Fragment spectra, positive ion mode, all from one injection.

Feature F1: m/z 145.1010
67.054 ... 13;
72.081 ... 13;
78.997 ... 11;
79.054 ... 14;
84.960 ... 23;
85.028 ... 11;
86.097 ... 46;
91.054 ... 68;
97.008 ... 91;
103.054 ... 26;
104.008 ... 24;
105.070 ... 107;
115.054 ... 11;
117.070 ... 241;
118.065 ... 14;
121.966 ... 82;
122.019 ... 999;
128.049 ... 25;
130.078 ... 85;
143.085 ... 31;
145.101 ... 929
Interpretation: Composition C11H13+; not identified further. tR 2.7 min.

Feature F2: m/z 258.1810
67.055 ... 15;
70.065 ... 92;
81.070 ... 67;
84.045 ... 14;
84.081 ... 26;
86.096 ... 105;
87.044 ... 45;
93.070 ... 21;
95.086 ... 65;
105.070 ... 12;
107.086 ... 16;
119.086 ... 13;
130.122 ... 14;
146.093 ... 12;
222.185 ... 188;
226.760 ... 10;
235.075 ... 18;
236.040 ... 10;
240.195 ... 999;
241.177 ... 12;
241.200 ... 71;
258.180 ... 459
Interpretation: Small ions: 95.086 C7H11+, 86.096 C5H12N+, 81.070 C6H9+, 70.065 C4H8N+. Formula: undetermined. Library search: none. tR 2.7 min.

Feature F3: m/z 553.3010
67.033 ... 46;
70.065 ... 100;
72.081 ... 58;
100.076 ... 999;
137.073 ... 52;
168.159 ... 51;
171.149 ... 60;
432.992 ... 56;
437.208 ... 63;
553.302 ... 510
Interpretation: Ion formula probably C30H41N4O6+. tR 2.7 min.
Fragment ions: 70.065: C4H8N+ | 72.081: C4H10N+ | 100.076: C5H10NO+ | 171.149: C9H19N2O+ | 437.208: C25H29N2O5+ | 553.302: C30H41N4O6+ (precursor)
Ranked candidates for C30H40N4O6 [M+H]+: 5% CC1CN(C(C)CO)C(=O)c2cc(NC(=O)Cc3ccccc3)ccc2OC1CN(C)C(=O)CN1CCOCC1 (in silico) | 5% CNCC1Oc2ccc(NC(=O)CCN3CCOCC3)cc2C(=O)N(C(C)COC(=O)c2ccccc2)CC1C (in silico) | 90% other

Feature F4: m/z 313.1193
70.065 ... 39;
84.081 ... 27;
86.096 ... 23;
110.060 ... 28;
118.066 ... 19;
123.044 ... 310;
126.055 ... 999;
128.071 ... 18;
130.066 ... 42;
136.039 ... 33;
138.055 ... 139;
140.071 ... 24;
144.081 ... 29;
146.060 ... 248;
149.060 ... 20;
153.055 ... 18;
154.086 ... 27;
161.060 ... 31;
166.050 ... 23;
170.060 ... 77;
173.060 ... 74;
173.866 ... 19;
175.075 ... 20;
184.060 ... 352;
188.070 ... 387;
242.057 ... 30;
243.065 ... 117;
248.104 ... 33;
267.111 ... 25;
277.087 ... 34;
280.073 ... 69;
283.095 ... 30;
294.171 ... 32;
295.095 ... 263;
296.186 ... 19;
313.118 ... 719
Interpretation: C17H17N2O4+; most likely C17H16N2O4 as [M+H]+. No structure assigned. tR 2.7 min.
Fragment ions: 123.044: C7H7O2+ | 126.055: C6H8NO2+ | 130.066: C9H8N+ | 138.055: C7H8NO2+ | 146.060: C9H8NO+ | 170.060: C11H8NO+ | 173.060: C11H9O2+ | 184.060: C8H10NO4+ | 188.070: C11H10NO2+ | 243.065: C14H11O4+ | 313.118: C17H17N2O4+ (precursor)
Ranked candidates for C17H16N2O4 [M+H]+: 18% Calipyridone C, Cc1cc(O)cc(=O)n1C(Cc1c[nH]c2ccccc12)C(=O)O | 6% 2-(2,6-dihydroxyanilino)-3-(1H-indol-3-yl)propanoic acid, O=C(O)C(Cc1c[nH]c2ccccc12)Nc1c(O)cccc1O | 5% Cc1ccc(C(=O)NC(Cc2c[nH]c3ccccc23)C(=O)O)o1 | 71% other

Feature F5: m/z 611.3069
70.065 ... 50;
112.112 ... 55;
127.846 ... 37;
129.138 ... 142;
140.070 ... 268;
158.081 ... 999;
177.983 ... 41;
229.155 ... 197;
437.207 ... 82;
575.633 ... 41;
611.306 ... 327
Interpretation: Small ions: 158.081 C7H12NO3+, 140.070 C7H10NO2+, 129.138 C7H17N2+, 112.112 C7H14N+. Formula candidates: C32H43N4O8+ (84% of fragment height). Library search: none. tR 2.8 min.

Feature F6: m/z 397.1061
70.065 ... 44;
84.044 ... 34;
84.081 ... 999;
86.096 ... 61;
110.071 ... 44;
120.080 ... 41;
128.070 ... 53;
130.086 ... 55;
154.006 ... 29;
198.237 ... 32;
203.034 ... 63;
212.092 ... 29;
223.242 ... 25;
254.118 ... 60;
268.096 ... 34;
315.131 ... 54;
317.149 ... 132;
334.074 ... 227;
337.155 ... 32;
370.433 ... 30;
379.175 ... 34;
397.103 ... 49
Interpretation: Precursor loses SO3 to 317.149. Small ions: 130.086 C6H12NO2+, 86.096 C5H12N+, 84.081 C5H10N+. Commonly read as 84.081 (lysine or pipecolate immonium), though other structures fit. Formula candidates: C17H21N2O7S+ (75% of fragment height). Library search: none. tR 2.8 min.

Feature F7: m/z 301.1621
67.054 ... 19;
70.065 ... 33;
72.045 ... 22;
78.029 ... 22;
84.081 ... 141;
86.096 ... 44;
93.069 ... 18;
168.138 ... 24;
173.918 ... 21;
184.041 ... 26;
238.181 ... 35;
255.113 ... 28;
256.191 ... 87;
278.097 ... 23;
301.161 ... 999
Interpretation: Small ions: 168.138 C10H18NO+, 93.069 C7H9+, 86.096 C5H12N+, 84.081 C5H10N+, 72.045 C3H6NO+, 70.065 C4H8N+, 67.054 C5H7+. Commonly read as 86.096 (leucine or isoleucine immonium), 84.081 (lysine or pipecolate immonium), 70.065 (proline immonium), though other structures fit. Formula: undetermined. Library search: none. tR 2.8 min.

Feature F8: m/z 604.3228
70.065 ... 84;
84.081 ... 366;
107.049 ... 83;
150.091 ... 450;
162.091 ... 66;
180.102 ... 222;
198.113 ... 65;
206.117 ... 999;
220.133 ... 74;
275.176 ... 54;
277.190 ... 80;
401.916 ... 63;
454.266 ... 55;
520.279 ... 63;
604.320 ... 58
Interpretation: Small ions: 150.091 C9H12NO+, 107.049 C7H7O+, 84.081 C5H10N+, 70.065 C4H8N+. Commonly read as 84.081 (lysine or pipecolate immonium), though other structures fit. Formula: undetermined. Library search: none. tR 2.8 min.

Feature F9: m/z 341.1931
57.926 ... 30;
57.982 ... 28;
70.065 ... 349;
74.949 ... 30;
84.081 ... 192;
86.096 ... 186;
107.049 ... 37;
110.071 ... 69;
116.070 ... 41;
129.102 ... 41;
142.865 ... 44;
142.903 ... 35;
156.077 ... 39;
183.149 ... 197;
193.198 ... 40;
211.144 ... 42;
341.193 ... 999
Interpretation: Small ions: 129.102 C6H13N2O+, 116.070 C5H10NO2+, 110.071 C5H8N3+, 86.096 C5H12N+, 84.081 C5H10N+, 70.065 C4H8N+. Commonly read as 110.071 (histidine immonium), 86.096 (leucine or isoleucine immonium), 84.081 (lysine or pipecolate immonium), though other structures fit. Formula candidates: C14H25N6O4+ (74% of fragment height). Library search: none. tR 2.8 min.

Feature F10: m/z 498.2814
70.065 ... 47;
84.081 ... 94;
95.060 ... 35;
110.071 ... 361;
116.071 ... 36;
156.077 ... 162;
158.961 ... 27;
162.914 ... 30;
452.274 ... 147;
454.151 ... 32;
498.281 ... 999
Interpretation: Ion formula probably C24H40N3O8+. A better scan would help confirm this. tR 2.8 min.
Fragment ions: 70.065: C4H8N+ | 84.081: C5H10N+ | 95.060: C5H7N2+ | 110.071: C5H8N3+ | 116.071: C5H10NO2+ | 156.077: C6H10N3O2+ | 452.274: C23H38N3O6+ | 498.281: C24H40N3O8+ (precursor)

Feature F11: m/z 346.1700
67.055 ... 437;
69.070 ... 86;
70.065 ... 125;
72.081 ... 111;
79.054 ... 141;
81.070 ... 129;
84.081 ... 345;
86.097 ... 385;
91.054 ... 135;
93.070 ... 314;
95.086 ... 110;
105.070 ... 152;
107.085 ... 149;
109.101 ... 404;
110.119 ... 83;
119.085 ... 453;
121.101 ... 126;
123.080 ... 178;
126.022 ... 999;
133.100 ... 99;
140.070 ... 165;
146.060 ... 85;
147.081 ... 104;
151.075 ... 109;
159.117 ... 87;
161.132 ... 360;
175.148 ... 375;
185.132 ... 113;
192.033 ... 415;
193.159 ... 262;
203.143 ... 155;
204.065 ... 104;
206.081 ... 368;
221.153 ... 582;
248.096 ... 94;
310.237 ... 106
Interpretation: Small ions: 159.117 C12H15+, 151.075 C9H11O2+, 140.070 C7H10NO2+, 133.100 C10H13+, 123.080 C8H11O+, 121.101 C9H13+, 119.085 C9H11+, 109.101 C8H13+, 107.085 C8H11+, 105.070 C8H9+, 95.086 C7H11+, 93.070 C7H9+, 91.054 C7H7+, 86.097 C5H12N+, 84.081 C5H10N+, 81.070 C6H9+, 79.054 C6H7+, 72.081 C4H10N+, 70.065 C4H8N+, 69.070 C5H9+, 67.055 C5H7+. Commonly read as 86.097 (leucine or isoleucine immonium), 84.081 (lysine or pipecolate immonium), though other structures fit. Formula: undetermined. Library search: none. tR 2.8 min.

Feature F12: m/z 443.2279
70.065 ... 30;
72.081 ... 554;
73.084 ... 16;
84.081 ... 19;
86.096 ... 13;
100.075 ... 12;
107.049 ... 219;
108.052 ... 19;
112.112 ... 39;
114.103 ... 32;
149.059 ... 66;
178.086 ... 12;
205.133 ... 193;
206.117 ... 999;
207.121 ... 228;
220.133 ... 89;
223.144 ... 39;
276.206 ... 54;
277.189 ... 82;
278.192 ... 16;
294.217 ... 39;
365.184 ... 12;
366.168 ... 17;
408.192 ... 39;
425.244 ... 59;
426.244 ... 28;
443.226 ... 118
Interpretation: Small ions: 107.049 C7H7O+, 72.081 C4H10N+. Formula candidates: C23H31N4O5+ (93% of fragment height). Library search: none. tR 2.8 min.

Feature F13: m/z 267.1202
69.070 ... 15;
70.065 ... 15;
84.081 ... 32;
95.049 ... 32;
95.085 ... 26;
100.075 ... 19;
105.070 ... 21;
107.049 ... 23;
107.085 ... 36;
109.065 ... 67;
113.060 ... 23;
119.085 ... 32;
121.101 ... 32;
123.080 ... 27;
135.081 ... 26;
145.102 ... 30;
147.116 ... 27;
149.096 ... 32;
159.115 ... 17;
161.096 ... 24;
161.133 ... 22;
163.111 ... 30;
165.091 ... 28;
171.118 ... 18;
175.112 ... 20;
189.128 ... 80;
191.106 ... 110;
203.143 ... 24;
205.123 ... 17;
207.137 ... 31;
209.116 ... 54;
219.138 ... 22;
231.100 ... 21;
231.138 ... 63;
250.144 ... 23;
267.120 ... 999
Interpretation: Precursor loses 2 H2O to 231.100. Small ions: 123.080 C8H11O+, 121.101 C9H13+, 113.060 C6H9O2+, 109.065 C7H9O+, 107.085 C8H11+, 105.070 C8H9+, 100.075 C5H10NO+, 95.085 C7H11+, 95.049 C6H7O+, 84.081 C5H10N+, 70.065 C4H8N+, 69.070 C5H9+. Commonly read as 84.081 (lysine or pipecolate immonium), though other structures fit. Formula: undetermined. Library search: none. tR 2.8 min.

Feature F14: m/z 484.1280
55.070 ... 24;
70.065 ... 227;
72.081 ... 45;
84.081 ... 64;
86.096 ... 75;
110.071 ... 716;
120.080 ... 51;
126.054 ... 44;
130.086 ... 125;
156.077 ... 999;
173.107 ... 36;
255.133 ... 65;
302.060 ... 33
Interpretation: Small ions: 156.077 C6H10N3O2+, 130.086 C6H12NO2+, 120.080 C8H10N+, 110.071 C5H8N3+, 86.096 C5H12N+, 84.081 C5H10N+, 70.065 C4H8N+. Commonly read as 110.071 (histidine immonium), 70.065 (proline immonium), though other structures fit. Formula candidates: C16H23N5NaO11+ (97% of fragment height); C22H22N5O6S+ (97% of fragment height). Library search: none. tR 2.8 min.

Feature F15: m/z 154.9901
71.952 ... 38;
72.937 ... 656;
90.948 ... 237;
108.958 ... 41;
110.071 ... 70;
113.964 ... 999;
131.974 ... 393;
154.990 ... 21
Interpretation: Likely inorganic or metal-containing ion. tR 2.8 min.

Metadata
Organism: Mus musculus
MS platform: Q Exactive
Preparation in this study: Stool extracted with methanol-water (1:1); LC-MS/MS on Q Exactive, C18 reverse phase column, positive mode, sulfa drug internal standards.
Extract: methanol-water (1:1)
Time: pre sleep deprivation
Latitude and longitude as deposited: 42.06 N, 87.67 W
Strain: C57BL/6N
Treatment: MV
Material: stool
Sleep: sleep deprivation
Method: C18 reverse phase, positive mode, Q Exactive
Dataset: ONR Primary - Stool
Accession: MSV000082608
